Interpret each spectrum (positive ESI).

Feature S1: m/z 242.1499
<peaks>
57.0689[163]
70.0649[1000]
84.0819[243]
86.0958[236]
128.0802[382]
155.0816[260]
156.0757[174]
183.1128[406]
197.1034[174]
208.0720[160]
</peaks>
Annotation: Ion formula probably C11H20N3O3+. RT = 2.7 min.
Peak assignments: 57.0689: C4H9+ (C7H11N3O3 lost); 70.0649: C4H8N+ (C7H12N2O3 lost); 86.0958: C5H12N+ (C6H8N2O3 lost); 155.0816: C7H11N2O2+ (C4H9NO lost); 183.1128: C9H15N2O2+ (C2H5NO lost)

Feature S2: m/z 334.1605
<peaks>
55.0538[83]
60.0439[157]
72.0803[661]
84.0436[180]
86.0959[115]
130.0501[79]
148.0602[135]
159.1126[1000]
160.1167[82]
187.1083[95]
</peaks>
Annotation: [M+H]+ of C13H23N3O7; a weak lead is Ser-Val-Glu, CC(C)C(NC(=O)C(N)CO)C(=O)NC(CCC(=O)O)C(=O)O or something close to it. Class: Polypeptides. RT = 2.6 min.
Peak assignments: 55.0538: C4H7+; 60.0439: C2H6NO+; 72.0803: C4H10N+; 84.0436: C4H6NO+; 86.0959: C5H12N+; 130.0501: C5H8NO3+; 148.0602: C5H10NO4+ (C8H14N2O3 lost); 159.1126: C7H15N2O2+ (C6H9NO5 lost); 187.1083: C8H15N2O3+ (C5H9NO4 lost)
Ranked candidates for C13H23N3O7 [M+H]+: Ser-Val-Glu, CC(C)C(NC(=O)C(N)CO)C(=O)NC(CCC(=O)O)C(=O)O 56%; other 44%

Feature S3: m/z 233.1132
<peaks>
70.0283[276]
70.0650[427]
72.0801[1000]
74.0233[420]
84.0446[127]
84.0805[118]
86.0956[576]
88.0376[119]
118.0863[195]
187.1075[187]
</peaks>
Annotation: C9H17N2O5+; most likely C9H16N2O5 as [M+H]+. No structure assigned. A better scan would help confirm this. RT = 2.4 min.
Peak assignments: 70.0283: C3H4NO+ (C6H13NO4 lost); 70.0650: C4H8N+ (C5H9NO5 lost); 72.0801: C4H10N+ (C5H7NO5 lost); 74.0233: C2H4NO2+ (C7H13NO3 lost); 84.0446: C4H6NO+ (C5H11NO4 lost); 84.0805: C5H10N+ (C4H7NO5 lost); 86.0956: C5H12N+ (C4H5NO5 lost); 118.0863: C5H12NO2+ (C4H5NO3 lost); 187.1075: C8H15N2O3+ (CH2O2 lost)

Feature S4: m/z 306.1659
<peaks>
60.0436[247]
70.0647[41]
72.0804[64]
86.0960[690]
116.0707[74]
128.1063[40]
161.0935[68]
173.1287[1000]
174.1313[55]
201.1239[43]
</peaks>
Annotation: C12H24N3O6+; most likely C12H23N3O6 as [M+H]+. No structure assigned. Class: Polypeptides. RT = 2.8 min.
Peak assignments: 60.0436: C2H6NO+; 70.0647: C4H8N+; 72.0804: C4H10N+; 86.0960: C5H12N+; 116.0707: C5H10NO2+ (C7H14N2O4 lost); 128.1063: C7H14NO+ (C5H10N2O5 lost); 173.1287: C8H17N2O2+ (C4H7NO4 lost); 201.1239: C9H17N2O3+ (C3H7NO3 lost)
Ranked candidates for C12H23N3O6 [M+H]+: Ser-Leu-Ser, CC(C)CC(NC(=O)C(N)CO)C(=O)NC(CO)C(=O)O 16%; Ser-Ile-Ser, CCC(C)C(NC(=O)C(N)CO)C(=O)NC(CO)C(=O)O 4%; other 80%

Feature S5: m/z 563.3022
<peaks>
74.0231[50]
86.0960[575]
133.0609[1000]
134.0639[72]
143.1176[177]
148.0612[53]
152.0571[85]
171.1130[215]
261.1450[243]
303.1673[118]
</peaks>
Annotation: By mass alone: 171.1130 C8H15N2O2+, 86.0960 C5H12N+, 74.0231 C2H4NO2+. RT = 2.7 min

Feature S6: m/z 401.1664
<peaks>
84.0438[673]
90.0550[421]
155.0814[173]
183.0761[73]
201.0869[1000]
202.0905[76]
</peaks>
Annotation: Ion formula probably C16H25N4O8+. RT = 2.4 min.
Peak assignments: 84.0438: C4H6NO+; 90.0550: C3H8NO2+; 155.0814: C7H11N2O2+; 183.0761: C8H11N2O3+; 201.0869: C8H13N2O4+

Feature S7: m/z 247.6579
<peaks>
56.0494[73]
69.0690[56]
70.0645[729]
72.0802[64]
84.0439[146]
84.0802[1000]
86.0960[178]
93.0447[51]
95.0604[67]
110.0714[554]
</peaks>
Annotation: No confident match or formula. RT = 2.4 min

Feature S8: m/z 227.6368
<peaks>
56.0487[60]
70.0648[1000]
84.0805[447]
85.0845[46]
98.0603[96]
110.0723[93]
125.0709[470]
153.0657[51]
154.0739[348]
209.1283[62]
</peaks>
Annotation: No annotation. RT = 2.6 min

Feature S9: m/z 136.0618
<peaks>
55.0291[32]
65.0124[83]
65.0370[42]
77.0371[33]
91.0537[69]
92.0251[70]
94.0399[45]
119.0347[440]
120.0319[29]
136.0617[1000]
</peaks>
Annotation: Composition C5H6N5+; not identified further. A better scan would help confirm this. RT = 2.8 min.
Peak assignments: 55.0291: C2H3N2+ (C3H3N3 lost); 92.0251: C4H2N3+ (CH4N2 lost); 94.0399: C4H4N3+ (CH2N2 lost); 119.0347: C5H3N4+ (NH3 lost); 136.0617: C5H6N5+ precursor

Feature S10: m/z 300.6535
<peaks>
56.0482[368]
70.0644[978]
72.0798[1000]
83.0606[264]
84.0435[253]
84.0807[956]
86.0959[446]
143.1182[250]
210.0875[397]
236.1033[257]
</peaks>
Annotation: By mass alone: 86.0959 C5H12N+, 84.0807 C5H10N+, 83.0606 C4H7N2+. RT = 2.5 min

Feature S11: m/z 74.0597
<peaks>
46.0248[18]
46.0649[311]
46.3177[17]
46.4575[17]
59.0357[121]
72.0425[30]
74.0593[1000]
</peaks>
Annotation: Composition C3H8NO+; not identified further. Possibly formed in the source. RT = 2.7 min.
Peak assignments: 46.0649: C2H8N+ (CO lost); 74.0593: C3H8NO+ precursor

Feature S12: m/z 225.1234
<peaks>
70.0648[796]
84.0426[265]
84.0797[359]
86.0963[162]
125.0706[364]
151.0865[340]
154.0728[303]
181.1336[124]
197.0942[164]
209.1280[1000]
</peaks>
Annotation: Composition C11H17N2O3+; not identified further. RT = 2.8 min

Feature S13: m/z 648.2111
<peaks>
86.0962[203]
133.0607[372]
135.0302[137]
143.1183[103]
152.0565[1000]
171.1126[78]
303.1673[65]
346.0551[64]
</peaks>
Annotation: By mass alone: 143.1183 C7H15N2O+, 135.0302 C5H3N4O+, 86.0962 C5H12N+. RT = 2.7 min

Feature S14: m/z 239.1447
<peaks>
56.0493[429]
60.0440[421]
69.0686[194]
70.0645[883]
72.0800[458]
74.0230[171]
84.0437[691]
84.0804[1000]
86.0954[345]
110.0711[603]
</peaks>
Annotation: Unassigned. RT = 2.4 min

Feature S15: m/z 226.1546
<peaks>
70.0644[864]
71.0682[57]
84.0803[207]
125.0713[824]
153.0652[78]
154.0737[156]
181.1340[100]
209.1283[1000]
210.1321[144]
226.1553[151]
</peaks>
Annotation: C11H20N3O2+; most likely C11H19N3O2 as [M+H]+. No structure assigned. Class: Carboxylic acids and derivatives. RT = 2.4 min.
Peak assignments: 70.0644: C4H8N+ (C7H12N2O2 lost); 84.0803: C5H10N+ (C6H10N2O2 lost); 125.0713: C6H9N2O+ (C5H11NO lost); 153.0652: C7H9N2O2+ (C4H11N lost); 154.0737: C7H10N2O2+•; 181.1340: C10H17N2O+ (CH3NO lost); 209.1283: C11H17N2O2+ (NH3 lost); 226.1553: C11H20N3O2+ precursor
Ranked candidates for C11H19N3O2 [M+H]+: NCCCCC1NC(=O)C2CCCN2C1=O 30%; other 70%

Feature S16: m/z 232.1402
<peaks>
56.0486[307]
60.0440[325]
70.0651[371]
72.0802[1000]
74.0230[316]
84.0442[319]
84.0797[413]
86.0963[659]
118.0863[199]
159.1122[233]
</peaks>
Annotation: C8H18N5O3+; most likely C8H17N5O3 as [M+H]+. No structure assigned. Class: Carboxylic acids and derivatives. RT = 2.4 min.
Peak assignments: 56.0486: C3H6N+ (C5H12N4O3 lost); 60.0440: C2H6NO+ (C6H12N4O2 lost); 70.0651: C4H8N+ (C4H10N4O3 lost); 72.0802: C4H10N+ (C4H8N4O3 lost); 74.0230: C2H4NO2+ (C6H14N4O lost); 84.0442: C4H6NO+ (C4H12N4O2 lost); 86.0963: C5H12N+ (C3H6N4O3 lost); 118.0863: C5H12NO2+ (C3H6N4O lost); 159.1122: C7H15N2O2+ (CH3N3O lost)

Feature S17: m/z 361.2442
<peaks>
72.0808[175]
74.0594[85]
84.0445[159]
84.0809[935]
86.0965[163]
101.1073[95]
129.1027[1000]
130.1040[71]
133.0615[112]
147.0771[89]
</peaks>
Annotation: [M+H]+ of C16H32N4O5; a weak lead is Leu-Lys-Thr, CC(C)CC(N)C(=O)NC(CCCCN)C(=O)NC(C(=O)O)C(C)O or something close to it. RT = 2.7 min.
Peak assignments: 72.0808: C4H10N+; 74.0594: C3H8NO+; 84.0445: C4H6NO+; 84.0809: C5H10N+; 86.0965: C5H12N+; 101.1073: C5H13N2+; 129.1027: C6H13N2O+; 133.0615: C4H9N2O3+; 147.0771: C5H11N2O3+

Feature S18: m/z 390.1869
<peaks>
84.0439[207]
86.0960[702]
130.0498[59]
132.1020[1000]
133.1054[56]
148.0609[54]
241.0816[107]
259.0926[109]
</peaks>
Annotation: [M+H]+ of C16H27N3O8; a weak lead is Glu-Glu-Ile, CCC(C)C(NC(=O)C(CCC(=O)O)NC(=O)C(N)CCC(=O)O)C(=O)O or something close to it. RT = 2.2 min.
Peak assignments: 84.0439: C4H6NO+; 86.0960: C5H12N+; 130.0498: C5H8NO3+; 132.1020: C6H14NO2+; 148.0609: C5H10NO4+; 241.0816: C10H13N2O5+ (C6H15NO3 lost); 259.0926: C10H15N2O6+ (C6H13NO2 lost)
Ranked candidates for C16H27N3O8 [M+H]+: Glu-Glu-Ile, CCC(C)C(NC(=O)C(CCC(=O)O)NC(=O)C(N)CCC(=O)O)C(=O)O 30%; Glu-Glu-Leu, CC(C)CC(NC(=O)C(CCC(=O)O)NC(=O)C(N)CCC(=O)O)C(=O)O 10%; Glu-Ile-Glu, CCC(C)C(NC(=O)C(N)CCC(=O)O)C(=O)NC(CCC(=O)O)C(=O)O 3%; other 57%

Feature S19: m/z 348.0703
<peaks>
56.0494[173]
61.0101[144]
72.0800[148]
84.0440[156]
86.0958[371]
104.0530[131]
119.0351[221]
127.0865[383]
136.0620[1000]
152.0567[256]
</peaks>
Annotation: Likely 3'-AMP, Nc1ncnc2c1ncn2C1OC(CO)C(OP(=O)(O)O)C1O or a close isomer (C10H14N5O7P, [M+H]+). RT = 2.9 min.
Peak assignments: 56.0494: C3H6N+; 72.0800: C4H10N+; 84.0440: C4H6NO+; 86.0958: C5H12N+; 119.0351: C5H3N4+; 127.0865: C6H11N2O+; 136.0620: C5H6N5+; 152.0567: C5H6N5O+ (C5H9O6P lost)
Ranked candidates for C10H14N5O7P [M+H]+: 2'-Adenylic acid, Nc1ncnc2c1ncn2C1OC(CO)C(O)C1OP(=O)(O)O 30%; Nc1ncnc2c1ncn2C1(OCP(=O)(O)O)OCC(O)C1O 12%; 3'-AMP, Nc1ncnc2c1ncn2C1OC(CO)C(OP(=O)(O)O)C1O 10%; Nc1ncnc2c1ncn2C1OC(CO)C(O)(P(=O)(O)O)C1O 4%; Nc1ncnc2ncn(C3OC(CO)C(O)C3OP(=O)(O)O)c12 4%; other 40%

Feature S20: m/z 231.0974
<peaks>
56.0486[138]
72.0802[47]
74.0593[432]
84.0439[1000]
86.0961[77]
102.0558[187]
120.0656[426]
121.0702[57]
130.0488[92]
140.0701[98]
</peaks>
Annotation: [M+H-H2O]+ of C9H16N2O6; a weak lead is Glu-Thr, CC(O)C(NC(=O)C(N)CCC(=O)O)C(=O)O or something close to it. Class: Carboxylic acids and derivatives. RT = 2.2 min.
Peak assignments: 56.0486: C3H6N+ (C6H9NO5 lost); 72.0802: C4H10N+ (C5H5NO5 lost); 74.0593: C3H8NO+ (C6H7NO4 lost); 84.0439: C4H6NO+ (C5H9NO4 lost); 86.0961: C5H12N+ (C4H3NO5 lost); 102.0558: C4H8NO2+ (C5H7NO3 lost); 120.0656: C4H10NO3+ (C5H5NO2 lost); 140.0701: C7H10NO2+ (C2H5NO3 lost)
Ranked candidates: CC(O)C(NC(=O)C1CCC(=O)N1)C(=O)O as [M+H]+ 25%; Glu-Thr, CC(O)C(NC(=O)C(N)CCC(=O)O)C(=O)O as [M+H-H2O]+ 20%; gamma-glutamylthreonine, CC(O)C(NC(=O)CCC(N)C(=O)O)C(=O)O as [M+H-H2O]+ 4%; other 51%

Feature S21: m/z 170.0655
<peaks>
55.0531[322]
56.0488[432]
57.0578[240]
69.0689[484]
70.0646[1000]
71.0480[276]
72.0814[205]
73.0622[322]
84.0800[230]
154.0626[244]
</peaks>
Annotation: By mass alone: 72.0814 C4H10N+. RT = 2.4 min

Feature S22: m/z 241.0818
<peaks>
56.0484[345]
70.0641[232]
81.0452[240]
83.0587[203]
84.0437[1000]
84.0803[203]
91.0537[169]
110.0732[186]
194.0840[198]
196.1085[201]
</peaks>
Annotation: Ion formula probably C10H13N2O5+. RT = 2.3 min

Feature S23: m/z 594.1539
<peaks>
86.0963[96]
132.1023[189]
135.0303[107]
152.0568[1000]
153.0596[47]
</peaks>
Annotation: Ion formula probably C19H29N7O13P+. Class: Purine nucleotides. RT = 2.1 min.
Peak assignments: 86.0963: C5H12N+; 132.1023: C6H14NO2+; 135.0303: C5H3N4O+; 152.0568: C5H6N5O+

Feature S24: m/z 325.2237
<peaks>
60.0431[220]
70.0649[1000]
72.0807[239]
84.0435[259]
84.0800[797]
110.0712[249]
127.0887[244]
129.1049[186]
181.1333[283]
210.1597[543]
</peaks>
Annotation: By mass alone: 110.0712 C5H8N3+, 72.0807 C4H10N+, 70.0649 C4H8N+. RT = 2.7 min

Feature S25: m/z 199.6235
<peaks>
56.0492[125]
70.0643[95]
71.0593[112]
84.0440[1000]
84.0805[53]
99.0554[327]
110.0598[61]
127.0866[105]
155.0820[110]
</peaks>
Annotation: Not annotated. RT = 2.3 min

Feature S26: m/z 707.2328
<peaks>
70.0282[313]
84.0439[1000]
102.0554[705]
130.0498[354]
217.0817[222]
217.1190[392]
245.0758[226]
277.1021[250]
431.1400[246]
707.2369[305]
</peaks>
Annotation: By mass alone: 130.0498 C5H8NO3+, 102.0554 C4H8NO2+, 84.0439 C4H6NO+, 70.0282 C3H4NO+. RT = 2.9 min

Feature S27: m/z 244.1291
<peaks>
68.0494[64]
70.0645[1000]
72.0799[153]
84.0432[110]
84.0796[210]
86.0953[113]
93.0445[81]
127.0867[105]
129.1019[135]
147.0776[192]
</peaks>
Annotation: C10H18N3O4+; most likely C10H17N3O4 as [M+H]+. No structure assigned. Class: Carboxylic acids and derivatives. RT = 2.6 min.
Peak assignments: 68.0494: C4H6N+ (C6H12N2O4 lost); 70.0645: C4H8N+ (C6H10N2O4 lost); 72.0799: C4H10N+ (C6H8N2O4 lost); 93.0445: C5H5N2+ (C5H13NO4 lost); 127.0867: C6H11N2O+ (C4H7NO3 lost); 129.1019: C6H13N2O+ (C4H5NO3 lost)
Ranked candidates for C10H17N3O4 [M+H]+: Pro-Gly-Ala, CC(NC(=O)CNC(=O)C1CCCN1)C(=O)O 14%; Pro-Gln, NC(=O)CCC(NC(=O)C1CCCN1)C(=O)O 10%; 3-acetamido-2-(pyrrolidine-2-carbonylamino)propanoic acid, CC(=O)NCC(NC(=O)C1CCCN1)C(=O)O 5%; Prolyl-Gamma-glutamate, NC(CCC(=O)NC(=O)C1CCCN1)C(=O)O 4%; other 67%

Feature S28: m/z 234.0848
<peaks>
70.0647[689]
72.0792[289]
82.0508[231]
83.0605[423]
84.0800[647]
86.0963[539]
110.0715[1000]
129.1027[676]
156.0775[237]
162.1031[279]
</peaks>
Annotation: Ion formula probably C9H13N3NaO3+. This ion alone may not settle the call. RT = 2.8 min.
Peak assignments: 70.0647: C4H8N+ (C5H5N2NaO3 lost); 83.0605: C4H7N2+ (C5H6NNaO3 lost); 84.0800: C5H10N+ (C4H3N2NaO3 lost); 86.0963: C5H12N+ (C4HN2NaO3 lost); 110.0715: C5H8N3+ (C4H5NaO3 lost); 129.1027: C6H13N2O+ (C3NNaO2 lost)

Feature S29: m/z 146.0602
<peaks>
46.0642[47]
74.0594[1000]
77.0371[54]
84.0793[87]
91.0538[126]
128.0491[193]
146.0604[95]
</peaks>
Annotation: Composition C9H8NO+; not identified further. A better scan would help confirm this. RT = 2.2 min

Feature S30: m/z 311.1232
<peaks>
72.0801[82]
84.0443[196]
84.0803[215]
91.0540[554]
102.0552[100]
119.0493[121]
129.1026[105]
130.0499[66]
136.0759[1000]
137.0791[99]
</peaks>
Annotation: Likely tyrosylglutamic acid, NC(Cc1ccc(O)cc1)C(=O)NC(CCC(=O)O)C(=O)O or a close isomer (C14H18N2O6, [M+H]+). Class: Carboxylic acids and derivatives. RT = 2.4 min.
Peak assignments: 72.0801: C4H10N+; 84.0443: C4H6NO+; 84.0803: C5H10N+; 91.0540: C7H7+; 102.0552: C4H8NO2+; 119.0493: C8H7O+ (C6H12N2O5 lost); 129.1026: C6H13N2O+ (C8H6O5 lost); 130.0499: C5H8NO3+ (C9H11NO3 lost); 136.0759: C8H10NO+ (C6H9NO5 lost)
Ranked candidates for C14H18N2O6 [M+H]+: tyrosylglutamic acid, NC(Cc1ccc(O)cc1)C(=O)NC(CCC(=O)O)C(=O)O 73%; other 27%

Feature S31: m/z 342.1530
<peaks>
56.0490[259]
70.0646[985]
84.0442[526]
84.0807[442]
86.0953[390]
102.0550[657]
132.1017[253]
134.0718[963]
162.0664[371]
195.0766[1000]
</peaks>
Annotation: By mass alone: 102.0550 C4H8NO2+, 84.0807 C5H10N+, 84.0442 C4H6NO+, 70.0646 C4H8N+, 56.0490 C3H6N+. RT = 2.8 min

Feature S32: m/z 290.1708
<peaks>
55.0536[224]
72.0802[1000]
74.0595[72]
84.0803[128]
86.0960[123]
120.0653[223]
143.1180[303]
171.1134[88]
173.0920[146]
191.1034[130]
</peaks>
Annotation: [M+H]+ of C12H23N3O5; a weak lead is Val-Ala-Thr, CC(NC(=O)C(N)C(C)C)C(=O)NC(C(=O)O)C(C)O or something close to it. RT = 2.6 min.
Peak assignments: 55.0536: C4H7+; 72.0802: C4H10N+; 74.0595: C3H8NO+; 84.0803: C5H10N+; 86.0960: C5H12N+; 120.0653: C4H10NO3+ (C8H14N2O2 lost); 143.1180: C7H15N2O+ (C5H9NO4 lost); 171.1134: C8H15N2O2+ (C4H9NO3 lost); 173.0920: C7H13N2O3+ (C5H11NO2 lost); 191.1034: C7H15N2O4+ (C5H9NO lost)
Ranked candidates for C12H23N3O5 [M+H]+: Val-Ala-Thr, CC(NC(=O)C(N)C(C)C)C(=O)NC(C(=O)O)C(C)O 56%; Ala-Val-Thr, CC(N)C(=O)NC(C(=O)NC(C(=O)O)C(C)O)C(C)C 3%; other 41%

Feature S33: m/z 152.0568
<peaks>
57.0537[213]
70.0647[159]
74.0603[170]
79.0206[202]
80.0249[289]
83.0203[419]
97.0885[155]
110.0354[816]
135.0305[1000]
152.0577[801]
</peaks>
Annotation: Composition C5H6N5O+; not identified further. RT = 2.6 min

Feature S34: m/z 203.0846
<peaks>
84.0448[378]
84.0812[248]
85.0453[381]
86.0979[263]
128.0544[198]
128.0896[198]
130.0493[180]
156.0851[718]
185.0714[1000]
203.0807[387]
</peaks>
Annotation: Ion formula probably C8H15N2O2S+. A better scan would help confirm this. RT = 2.3 min

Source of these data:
Species: Pseudomonas aeruginosa
Mass spectrometer: timsTOF Pro
Sample: material: bacterial cell pellet; strain: isolate ESP046; extract: methanol; method: reversed-phase C18 LC-MS, ESI positive, timsTOF Pro; medium: LB medium; time: grown to OD600 about 2
Title: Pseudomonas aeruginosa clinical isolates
